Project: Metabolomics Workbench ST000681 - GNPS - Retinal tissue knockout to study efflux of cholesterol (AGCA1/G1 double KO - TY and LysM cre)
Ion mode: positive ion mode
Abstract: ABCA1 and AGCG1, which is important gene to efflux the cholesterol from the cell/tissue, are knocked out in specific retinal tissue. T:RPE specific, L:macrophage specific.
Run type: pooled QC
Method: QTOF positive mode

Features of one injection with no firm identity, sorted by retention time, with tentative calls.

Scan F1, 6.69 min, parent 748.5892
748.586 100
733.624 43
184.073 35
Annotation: Composition C41H83NO8P+; not identified further. This scan alone may not settle the call.

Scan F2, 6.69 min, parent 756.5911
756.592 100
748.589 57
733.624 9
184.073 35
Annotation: Best ion formula, uncertain: C43H83NO7P+. This scan alone may not settle the call.

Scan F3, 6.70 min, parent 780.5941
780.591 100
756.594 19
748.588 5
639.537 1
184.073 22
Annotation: Best ion formula, uncertain: C45H83NO7P+.

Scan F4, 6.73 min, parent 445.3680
445.368 100 C29H49O3+ precursor
427.354 7 C29H47O2+ (loss of H2O)
417.375 5 C28H49O2+ (loss of CO)
307.302 15
289.283 10
217.122 7 C14H17O2+
193.088 10
165.090 5 C10H13O2+
165.057 7
163.145 6
151.074 11 C9H11O2+
149.133 7 C11H17+
139.075 48 C8H11O2+
137.130 6
137.063 6
135.119 8
123.119 9
121.100 7 C9H13+
83.088 6
71.087 4 C5H11+
69.071 7 C5H9+
57.071 5
Annotation: Ion C29H49O3+, likely [M+H]+ of C29H48O3; structure open. This scan alone may not settle the call.

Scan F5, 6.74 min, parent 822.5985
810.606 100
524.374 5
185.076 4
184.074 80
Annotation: Composition C47H85NO8P+; not identified further.

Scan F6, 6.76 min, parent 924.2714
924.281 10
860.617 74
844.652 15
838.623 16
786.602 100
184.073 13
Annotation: Likely siloxane background ion. This scan alone may not settle the call.

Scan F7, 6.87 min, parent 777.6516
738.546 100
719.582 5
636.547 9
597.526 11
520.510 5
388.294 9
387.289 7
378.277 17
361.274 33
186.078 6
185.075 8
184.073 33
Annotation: Best ion formula, uncertain: C43H90N2O7P+.

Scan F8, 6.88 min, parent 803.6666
803.660 100 C45H92N2O7P+ precursor
792.566 63
745.594 46
744.588 3 C42H83NO7P+ (loss of C3H9N)
651.536 48 C36H76O7P+ (loss of C9H16N2)
184.073 32 C5H15NO4P+
Annotation: Best ion formula, uncertain: C45H92N2O7P+.

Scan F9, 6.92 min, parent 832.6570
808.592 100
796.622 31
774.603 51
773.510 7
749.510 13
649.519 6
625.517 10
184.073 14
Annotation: Best ion formula, uncertain: C45H91N3O8P+. This ion alone may not settle the call. Much of the strong signal is not assigned to this ion.

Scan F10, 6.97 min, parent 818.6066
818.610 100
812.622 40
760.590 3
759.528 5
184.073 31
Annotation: Best ion formula, uncertain: C48H85NO7P+.

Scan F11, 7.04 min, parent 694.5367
694.537 19 C37H77NO8P+ precursor
582.512 16
579.536 100
547.474 96 C35H63O4+ (loss of C2H14NO4P)
337.276 9
285.242 10 C17H33O3+
Annotation: Composition C37H77NO8P+; not identified further. Class: Glycerophospholipids. This scan alone may not settle the call.

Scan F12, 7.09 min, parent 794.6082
794.606 100 C46H85NO7P+ precursor
792.076 1
772.624 11
735.531 1 C43H76O7P+ (loss of C3H9N)
653.553 2 C43H73O4+ (loss of C3H12NO3P)
526.327 1 C28H49NO6P+
184.073 21 C5H15NO4P+
Annotation: Ion C46H85NO7P+, likely [M+H]+ of C46H84NO7P; structure open.

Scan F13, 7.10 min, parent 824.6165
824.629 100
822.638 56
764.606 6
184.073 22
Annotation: Composition C47H87NO8P+; not identified further.

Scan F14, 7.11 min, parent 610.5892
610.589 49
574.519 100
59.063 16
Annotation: Likely inorganic or metal-containing ion.

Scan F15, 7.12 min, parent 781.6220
781.622 100 C43H87N2NaO6P+ precursor
764.610 94
760.640 12
722.549 20 C40H78NNaO6P+ (loss of C3H9N)
598.554 10
184.073 13
Annotation: A weak lead: SM 38:1;O2, C43H87N2O6P, [M+Na]+.

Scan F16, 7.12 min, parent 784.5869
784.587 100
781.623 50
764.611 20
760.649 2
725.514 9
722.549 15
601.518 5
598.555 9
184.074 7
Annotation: Composition C42H84NNaO8P+; not identified further. This ion alone may not settle the call.

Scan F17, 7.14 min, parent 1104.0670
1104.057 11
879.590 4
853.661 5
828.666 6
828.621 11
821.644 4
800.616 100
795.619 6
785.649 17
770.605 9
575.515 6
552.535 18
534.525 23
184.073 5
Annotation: Best ion formula, uncertain: C70H139N2O6+. This scan alone may not settle the call. Much of the strong signal is not assigned to this ion.

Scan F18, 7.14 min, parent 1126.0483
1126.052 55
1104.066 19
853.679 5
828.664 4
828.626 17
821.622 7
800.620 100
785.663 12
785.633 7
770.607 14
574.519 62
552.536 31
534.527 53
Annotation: Best ion formula, uncertain: C70H138N2NaO6+. This ion alone may not settle the call. Much of the strong signal is not assigned to this ion.

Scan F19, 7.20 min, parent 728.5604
728.560 53 C41H79NO7P+ precursor
720.555 9
587.541 6 C39H71O3+ (loss of C2H8NO4P)
579.537 100
392.293 11
337.274 20 C21H37O3+
Annotation: A weak lead: PE O-36:3, C41H78NO7P, [M+H]+.

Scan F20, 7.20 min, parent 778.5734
778.579 100 C45H81NO7P+ precursor
728.562 98 C41H79NO7P+ (loss of C4H2)
720.554 7
637.553 27
587.541 14
579.537 57
392.293 29
390.280 5 C27H36NO+
389.306 4 C25H41O3+
387.289 17 C25H39O3+
339.291 7
337.275 51
Annotation: Ion C45H81NO7P+, likely [M+H]+ of C45H80NO7P; structure open. Class: Glycerophospholipids. This scan alone may not settle the call.

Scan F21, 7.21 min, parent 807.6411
807.637 100 C45H89N2NaO6P+ precursor
789.623 78 C45H87N2NaO5P+ (loss of H2O)
748.566 16 C42H80NNaO6P+ (loss of C3H9N)
624.573 10
185.077 6
184.074 31
Annotation: Probably SM 40:2;O2, C45H89N2O6P, as [M+Na]+. This ion alone may not settle the call.

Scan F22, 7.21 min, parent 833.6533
833.655 100 C47H91N2NaO6P+ precursor
812.677 39
794.668 2
774.581 17 C44H82NNaO6P+ (loss of C3H9N)
650.589 10
185.077 4
184.074 25
Annotation: Composition C47H91N2NaO6P+; not identified further.
